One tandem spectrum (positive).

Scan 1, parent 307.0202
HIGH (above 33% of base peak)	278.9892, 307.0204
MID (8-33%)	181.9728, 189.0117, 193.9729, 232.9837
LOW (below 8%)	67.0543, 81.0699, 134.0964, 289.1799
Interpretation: Losses from the precursor: C2H4 to 278.9892. Likely formula C13H10N2O3S2 ([M+H]+, ion C13H11N2O3S2+). Estimated probability 0.78. RT = 2.7 min

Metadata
Source: Mus musculus
Instrument: Q Exactive
Study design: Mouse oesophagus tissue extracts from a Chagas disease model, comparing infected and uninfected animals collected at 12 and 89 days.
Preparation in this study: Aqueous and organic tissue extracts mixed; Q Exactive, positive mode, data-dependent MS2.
Extract: aqueous and organic extracts mixed
Material: oesophagus tissue
Method: Q Exactive, positive mode, ddMS2
Study: Mice GIMap Oesophagus Positive
